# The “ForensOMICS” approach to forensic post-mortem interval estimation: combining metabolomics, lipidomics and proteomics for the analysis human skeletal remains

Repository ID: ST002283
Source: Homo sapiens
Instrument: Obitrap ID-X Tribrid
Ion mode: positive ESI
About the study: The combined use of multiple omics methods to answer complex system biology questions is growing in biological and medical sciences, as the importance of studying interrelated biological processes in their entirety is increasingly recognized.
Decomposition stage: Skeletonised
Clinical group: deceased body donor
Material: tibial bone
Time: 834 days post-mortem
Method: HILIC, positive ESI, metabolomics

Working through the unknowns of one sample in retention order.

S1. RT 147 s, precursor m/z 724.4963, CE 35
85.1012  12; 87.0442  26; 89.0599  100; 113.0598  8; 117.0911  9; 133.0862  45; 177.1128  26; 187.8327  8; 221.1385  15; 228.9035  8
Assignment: Likely multiply charged ion. This ion alone may not settle the call. Confidence 0.90. The spectrum may be mixed.

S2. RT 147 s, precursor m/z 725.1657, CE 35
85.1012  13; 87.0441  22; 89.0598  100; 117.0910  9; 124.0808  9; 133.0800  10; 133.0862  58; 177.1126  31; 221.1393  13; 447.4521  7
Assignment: Unknown. The spectrum may be mixed.

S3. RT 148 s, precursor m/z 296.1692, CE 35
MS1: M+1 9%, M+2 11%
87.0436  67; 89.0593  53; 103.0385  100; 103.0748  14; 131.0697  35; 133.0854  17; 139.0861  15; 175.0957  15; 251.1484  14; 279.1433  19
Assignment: Neutral losses: NH3 to 279.1433, CH3NO to 251.1484. Assigned ions: 103.0385 C4H7O3+, 89.0593 C4H9O2+, 87.0436 C4H7O2+. Tentatively 1,4,7,10,13,16-hexaoxacyclooctadecan-2-one, O=C1COCCOCCOCCOCCOCCO1 (C12H22O7, [M+NH4]+). Confidence 0.65.
Chance of each structure for C12H22O7 [M+NH4]+: 1,4,7,10,13,16-hexaoxacyclooctadecan-2-one, O=C1COCCOCCOCCOCCOCCO1: 0.65; something else: 0.35

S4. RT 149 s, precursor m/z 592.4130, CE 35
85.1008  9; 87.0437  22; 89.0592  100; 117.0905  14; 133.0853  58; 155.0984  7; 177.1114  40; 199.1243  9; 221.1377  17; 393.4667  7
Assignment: Unknown. The spectrum may be mixed.

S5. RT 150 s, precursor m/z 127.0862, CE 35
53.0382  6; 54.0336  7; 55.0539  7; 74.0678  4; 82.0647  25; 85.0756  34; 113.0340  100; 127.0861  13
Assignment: Neutral losses: C2H2O to 85.0756. Assigned ions: 85.0756 C4H9N2+, 82.0647 C5H8N+, 55.0539 C4H7+, 54.0336 C3H4N+, 53.0382 C4H5+. C6H11N2O+; most likely C6H10N2O as [M+H]+. No structure assigned. The spectrum may be mixed.

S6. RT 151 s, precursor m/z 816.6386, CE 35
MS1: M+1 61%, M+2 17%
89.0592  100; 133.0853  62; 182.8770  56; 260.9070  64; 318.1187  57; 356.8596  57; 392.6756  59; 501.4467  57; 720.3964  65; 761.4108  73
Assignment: Fragments: 133.0853 C6H13O3+, 89.0592 C4H9O2+. Best ion formula, uncertain: C42H90NO13+. Much of the strong signal is not assigned to this ion.

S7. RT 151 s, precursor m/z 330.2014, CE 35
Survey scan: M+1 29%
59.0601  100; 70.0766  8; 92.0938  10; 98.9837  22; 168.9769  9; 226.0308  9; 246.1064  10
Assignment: C15H28N3O5+; most likely C15H27N3O5 as [M+H]+. No structure assigned. A better scan would help confirm this. Confidence 0.90.

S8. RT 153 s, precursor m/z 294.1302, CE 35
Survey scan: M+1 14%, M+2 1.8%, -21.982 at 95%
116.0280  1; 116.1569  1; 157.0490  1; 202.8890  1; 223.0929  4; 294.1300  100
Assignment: Main product ions: 223.0929 C10H16NaO4+, 157.0490 C7H9O4+. Best ion formula, uncertain: C13H21NNaO5+. Confidence 0.71.

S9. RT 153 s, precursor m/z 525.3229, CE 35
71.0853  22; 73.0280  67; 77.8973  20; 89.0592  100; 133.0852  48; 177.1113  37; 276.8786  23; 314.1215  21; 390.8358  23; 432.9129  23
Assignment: Tentative formulas, best first: C29H49O6S+ (score 0.51, explains 60%). Under C29H49O6S+: peaks explained: 73.0280 C3H5O2+, 71.0853 C5H11+. The spectrum may be mixed.

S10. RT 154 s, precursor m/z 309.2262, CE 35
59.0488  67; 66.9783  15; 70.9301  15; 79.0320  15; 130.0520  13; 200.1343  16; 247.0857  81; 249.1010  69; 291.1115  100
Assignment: Best ion formula, uncertain: C15H33O6+. Much of the strong signal is not assigned to this ion. The spectrum may be mixed.

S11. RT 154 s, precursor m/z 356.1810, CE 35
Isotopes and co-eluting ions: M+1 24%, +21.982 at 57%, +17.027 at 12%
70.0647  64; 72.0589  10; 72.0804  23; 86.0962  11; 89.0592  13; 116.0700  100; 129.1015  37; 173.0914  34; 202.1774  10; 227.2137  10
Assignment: Fragments: 173.0914 C7H13N2O3+, 129.1015 C6H13N2O+, 116.0700 C5H10NO2+, 89.0592 C4H9O2+, 72.0804 C4H10N+, 70.0647 C4H8N+. Best ion formula, uncertain: C16H26N3O6+. Confidence 0.68.

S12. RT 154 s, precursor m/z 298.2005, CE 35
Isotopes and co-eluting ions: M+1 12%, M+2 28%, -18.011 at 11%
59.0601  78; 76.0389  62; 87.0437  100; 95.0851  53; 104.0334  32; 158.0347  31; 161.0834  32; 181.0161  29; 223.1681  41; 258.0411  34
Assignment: Neutral losses: C2H5NO2 to 223.1681. Peaks explained: 223.1681 C14H23O2+, 104.0334 C3H6NO3+, 95.0851 C7H11+, 87.0437 C4H7O2+, 76.0389 C2H6NO2+. Best ion formula, uncertain: C16H28NO4+. Confidence 0.52.

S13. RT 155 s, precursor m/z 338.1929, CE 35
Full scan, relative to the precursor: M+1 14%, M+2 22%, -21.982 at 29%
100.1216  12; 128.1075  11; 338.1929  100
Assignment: Composition C16H29NNaO5+; not identified further. A better scan would help confirm this.

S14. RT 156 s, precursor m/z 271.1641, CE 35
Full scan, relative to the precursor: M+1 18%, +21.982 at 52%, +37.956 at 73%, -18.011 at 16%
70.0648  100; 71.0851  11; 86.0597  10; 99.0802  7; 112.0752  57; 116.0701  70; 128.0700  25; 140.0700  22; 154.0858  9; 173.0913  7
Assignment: Main product ions: 116.0701 C5H10NO2+, 112.0752 C6H10NO+, 70.0648 C4H8N+. [M+H]+ of C13H22N2O4; a weak lead is 1-[2-(hexanoylamino)acetyl]pyrrolidine-2-carboxylic acid, CCCCCC(=O)NCC(=O)N1CCCC1C(=O)O or something close to it. Class: Carboxylic acids and derivatives. Confidence 0.51.
Chance of each structure for C13H22N2O4 [M+H]+: 1-[2-(hexanoylamino)acetyl]pyrrolidine-2-carboxylic acid, CCCCCC(=O)NCC(=O)N1CCCC1C(=O)O: 0.51; something else: 0.49

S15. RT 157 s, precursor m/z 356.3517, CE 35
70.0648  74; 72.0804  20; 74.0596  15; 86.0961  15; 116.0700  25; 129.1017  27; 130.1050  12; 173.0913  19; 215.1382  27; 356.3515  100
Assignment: No confident match or formula. The spectrum may be mixed.

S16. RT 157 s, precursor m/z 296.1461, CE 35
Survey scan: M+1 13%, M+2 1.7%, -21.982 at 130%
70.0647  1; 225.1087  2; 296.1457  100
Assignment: Main product ions: 225.1087 C10H18NaO4+, 70.0647 C4H8N+. Best ion formula, uncertain: C13H23NNaO5+. Confidence 0.83.

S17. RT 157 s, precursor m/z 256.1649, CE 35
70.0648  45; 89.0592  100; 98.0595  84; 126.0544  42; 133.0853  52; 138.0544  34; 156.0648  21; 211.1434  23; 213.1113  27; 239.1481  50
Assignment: Fragment formulas: 211.1434 C11H19N2O2+, 156.0648 C7H10NO3+, 138.0544 C7H8NO2+, 126.0544 C6H8NO2+, 98.0595 C5H8NO+, 70.0648 C4H8N+. Best ion formula, uncertain: C12H22N3O3+. Class: Carboxylic acids and derivatives. Confidence 0.74. The spectrum may be mixed.

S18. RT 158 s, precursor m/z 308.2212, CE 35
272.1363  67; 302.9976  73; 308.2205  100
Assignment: Best ion formula, uncertain: C18H30NO3+. A better scan would help confirm this.

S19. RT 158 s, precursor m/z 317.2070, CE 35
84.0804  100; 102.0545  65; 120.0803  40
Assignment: Best ion formula, uncertain: C15H29N2O5+. A better scan would help confirm this. Confidence 0.69.

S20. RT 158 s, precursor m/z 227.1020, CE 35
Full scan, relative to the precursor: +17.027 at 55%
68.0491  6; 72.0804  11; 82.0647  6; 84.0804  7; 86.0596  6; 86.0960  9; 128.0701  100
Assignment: Assigned ions: 128.0701 C6H10NO2+, 86.0960 C5H12N+, 84.0804 C5H10N+, 72.0804 C4H10N+. C10H15N2O4+; most likely C10H14N2O4 as [M+H]+. No structure assigned. Class: Carboxylic acids and derivatives. Confidence 0.75.

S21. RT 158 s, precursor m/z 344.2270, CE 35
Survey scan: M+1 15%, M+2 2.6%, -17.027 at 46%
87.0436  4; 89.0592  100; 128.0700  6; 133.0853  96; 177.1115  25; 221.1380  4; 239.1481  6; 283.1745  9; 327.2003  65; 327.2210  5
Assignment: Neutral losses: NH3 to 327.2003. Peaks explained: 327.2003 C14H31O8+, 177.1115 C8H17O4+, 133.0853 C6H13O3+, 89.0592 C4H9O2+. Likely heptaethylene glycol, OCCOCCOCCOCCOCCOCCOCCO (C14H30O8, [M+NH4]+). Class: Organooxygen compounds. Confidence 0.72.
Chance of each structure for C14H30O8 [M+NH4]+: heptaethylene glycol, OCCOCCOCCOCCOCCOCCOCCO: 0.72; something else: 0.28

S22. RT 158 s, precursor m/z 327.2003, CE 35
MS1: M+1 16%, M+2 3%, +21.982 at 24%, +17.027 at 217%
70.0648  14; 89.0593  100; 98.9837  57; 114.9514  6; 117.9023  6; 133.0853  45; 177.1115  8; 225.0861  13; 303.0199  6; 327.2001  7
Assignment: Unknown.

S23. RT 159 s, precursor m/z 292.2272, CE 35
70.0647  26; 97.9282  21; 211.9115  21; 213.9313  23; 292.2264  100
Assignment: Best ion formula, uncertain: C18H30NO2+. A better scan would help confirm this.

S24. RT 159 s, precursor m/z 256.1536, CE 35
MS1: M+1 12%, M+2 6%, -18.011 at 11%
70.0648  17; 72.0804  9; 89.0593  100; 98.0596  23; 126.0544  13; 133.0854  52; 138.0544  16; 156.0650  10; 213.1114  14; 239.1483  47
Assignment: Composition C13H22NO4+; not identified further. A better scan would help confirm this. Confidence 0.94.

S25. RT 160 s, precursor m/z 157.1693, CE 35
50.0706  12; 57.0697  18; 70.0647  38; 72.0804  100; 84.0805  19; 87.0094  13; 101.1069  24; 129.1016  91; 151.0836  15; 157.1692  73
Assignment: Fragments: 101.1069 C5H13N2+, 72.0804 C4H10N+, 70.0647 C4H8N+. Best ion formula, uncertain: C9H21N2+. Confidence 0.73. The spectrum may be mixed.

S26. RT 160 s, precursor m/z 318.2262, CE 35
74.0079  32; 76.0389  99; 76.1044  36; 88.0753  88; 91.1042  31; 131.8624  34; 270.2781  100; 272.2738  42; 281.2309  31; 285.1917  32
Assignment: Best ion formula, uncertain: C16H32NO5+. A better scan would help confirm this.

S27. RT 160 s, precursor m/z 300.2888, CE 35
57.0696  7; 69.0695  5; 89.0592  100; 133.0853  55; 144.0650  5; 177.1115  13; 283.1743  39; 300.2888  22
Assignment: Peaks explained: 69.0695 C5H9+, 57.0696 C4H9+. Composition C18H38NO2+; not identified further. The spectrum may be mixed.

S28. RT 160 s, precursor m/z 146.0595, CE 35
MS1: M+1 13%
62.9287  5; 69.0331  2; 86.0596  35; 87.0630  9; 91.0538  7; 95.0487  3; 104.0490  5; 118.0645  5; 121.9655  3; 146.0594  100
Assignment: Neutral losses: CO to 118.0645, C2H2O to 104.0490. Assigned ions: 118.0645 C8H8N+, 104.0490 C7H6N+, 91.0538 C7H7+, 69.0331 C4H5O+. Composition C9H8NO+; not identified further.

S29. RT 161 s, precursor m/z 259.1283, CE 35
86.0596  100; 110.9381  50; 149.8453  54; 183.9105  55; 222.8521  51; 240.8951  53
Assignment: Best ion formula, uncertain: C11H19N2O5+. Much of the strong signal is not assigned to this ion.

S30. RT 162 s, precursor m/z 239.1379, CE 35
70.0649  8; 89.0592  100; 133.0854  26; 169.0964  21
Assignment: C12H19N2O3+; most likely C12H18N2O3 as [M+H]+. No structure assigned. A better scan would help confirm this. Confidence 0.80. The spectrum may be mixed.
Chance of each structure for C12H18N2O3 [M+H]+: Secobarbital, C=CCC1(C(C)CCC)C(O)=NC(=O)N=C1O: 0.14; something else: 0.86
